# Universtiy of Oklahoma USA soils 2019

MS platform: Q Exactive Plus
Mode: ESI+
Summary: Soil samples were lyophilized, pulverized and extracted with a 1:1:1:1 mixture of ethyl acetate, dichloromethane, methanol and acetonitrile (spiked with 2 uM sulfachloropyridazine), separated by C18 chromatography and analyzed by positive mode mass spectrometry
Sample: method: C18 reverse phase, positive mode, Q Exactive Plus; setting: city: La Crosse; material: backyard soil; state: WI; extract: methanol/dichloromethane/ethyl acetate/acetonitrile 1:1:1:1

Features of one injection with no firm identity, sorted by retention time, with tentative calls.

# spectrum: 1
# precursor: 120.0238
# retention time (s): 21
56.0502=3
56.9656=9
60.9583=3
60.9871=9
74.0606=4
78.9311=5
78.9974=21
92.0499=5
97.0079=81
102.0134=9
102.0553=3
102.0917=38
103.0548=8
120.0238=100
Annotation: Mass differences fit H2O to 102.0134.

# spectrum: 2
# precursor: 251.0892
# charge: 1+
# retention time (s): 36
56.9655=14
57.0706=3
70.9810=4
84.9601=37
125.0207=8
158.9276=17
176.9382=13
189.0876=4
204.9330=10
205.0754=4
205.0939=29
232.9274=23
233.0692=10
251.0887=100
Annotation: By mass alone: 57.0706 C4H9+.

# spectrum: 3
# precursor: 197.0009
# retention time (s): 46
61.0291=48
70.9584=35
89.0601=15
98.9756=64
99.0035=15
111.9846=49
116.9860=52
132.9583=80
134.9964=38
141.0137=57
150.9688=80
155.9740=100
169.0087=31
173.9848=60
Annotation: Reads as iron adduct ion (FeC6H9N2O2+).

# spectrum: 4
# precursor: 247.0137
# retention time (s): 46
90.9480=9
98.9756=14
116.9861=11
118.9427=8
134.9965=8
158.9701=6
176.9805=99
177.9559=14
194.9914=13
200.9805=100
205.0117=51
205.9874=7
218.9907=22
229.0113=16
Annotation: Reads as inorganic or metal-containing ion.

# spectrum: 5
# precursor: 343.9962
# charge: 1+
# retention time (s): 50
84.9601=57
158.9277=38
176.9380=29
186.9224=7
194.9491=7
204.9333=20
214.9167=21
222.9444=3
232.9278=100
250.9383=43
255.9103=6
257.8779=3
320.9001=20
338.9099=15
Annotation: Reads as inorganic or metal-containing ion.

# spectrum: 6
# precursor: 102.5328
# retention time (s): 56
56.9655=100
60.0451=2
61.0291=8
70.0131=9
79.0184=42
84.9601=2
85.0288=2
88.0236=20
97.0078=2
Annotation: Not annotated.

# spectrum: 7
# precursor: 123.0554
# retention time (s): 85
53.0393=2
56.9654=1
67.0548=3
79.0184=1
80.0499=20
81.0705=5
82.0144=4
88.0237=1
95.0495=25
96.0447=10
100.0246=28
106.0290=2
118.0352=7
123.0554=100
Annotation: Likely formula C6H6N2O ([M+H]+, ion C6H7N2O+).

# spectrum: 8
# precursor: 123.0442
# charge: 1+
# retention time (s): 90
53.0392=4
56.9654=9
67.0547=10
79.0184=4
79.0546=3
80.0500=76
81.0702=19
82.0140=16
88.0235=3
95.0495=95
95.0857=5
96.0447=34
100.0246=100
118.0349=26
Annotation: Likely formula C7H6O2 ([M+H]+, ion C7H7O2+).

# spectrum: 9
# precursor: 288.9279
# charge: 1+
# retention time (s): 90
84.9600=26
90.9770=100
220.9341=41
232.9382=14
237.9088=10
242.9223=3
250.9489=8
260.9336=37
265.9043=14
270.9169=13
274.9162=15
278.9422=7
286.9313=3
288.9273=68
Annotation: Reads as inorganic or metal-containing ion.

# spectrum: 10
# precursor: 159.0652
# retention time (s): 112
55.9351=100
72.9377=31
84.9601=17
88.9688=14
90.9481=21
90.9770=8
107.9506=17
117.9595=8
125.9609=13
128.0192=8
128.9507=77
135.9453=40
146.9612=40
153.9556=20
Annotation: Best ion formula, uncertain: C7H11O4+. This scan alone may not settle the call. Some main peaks are unassigned, so the spectrum may be mixed.

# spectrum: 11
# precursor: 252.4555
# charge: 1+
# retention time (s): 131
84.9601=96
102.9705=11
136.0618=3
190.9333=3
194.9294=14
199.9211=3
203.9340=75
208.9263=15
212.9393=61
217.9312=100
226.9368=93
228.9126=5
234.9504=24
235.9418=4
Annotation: Reads as inorganic or metal-containing ion.

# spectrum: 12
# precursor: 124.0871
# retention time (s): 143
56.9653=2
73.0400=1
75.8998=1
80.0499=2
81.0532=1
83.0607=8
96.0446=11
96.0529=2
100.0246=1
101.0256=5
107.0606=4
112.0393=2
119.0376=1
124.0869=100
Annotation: Ion formula C6H10N3+; adduct and structure open.

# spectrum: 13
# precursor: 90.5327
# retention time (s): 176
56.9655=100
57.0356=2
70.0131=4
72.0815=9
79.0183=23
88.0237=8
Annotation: No confident match or formula.

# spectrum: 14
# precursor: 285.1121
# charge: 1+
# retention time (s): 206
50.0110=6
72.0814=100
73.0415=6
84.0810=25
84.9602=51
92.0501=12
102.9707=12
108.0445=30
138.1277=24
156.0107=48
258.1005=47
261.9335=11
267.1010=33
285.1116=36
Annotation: Mass differences fit H2O to 267.1010, HCN to 258.1005. By mass alone: 138.1277 C9H16N+, 92.0501 C6H6N+, 84.0810 C5H10N+, 72.0814 C4H10N+.

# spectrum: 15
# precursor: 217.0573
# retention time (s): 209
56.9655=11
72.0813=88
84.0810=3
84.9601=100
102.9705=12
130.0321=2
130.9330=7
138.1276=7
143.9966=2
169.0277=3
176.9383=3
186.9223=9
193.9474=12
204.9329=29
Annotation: Unassigned.
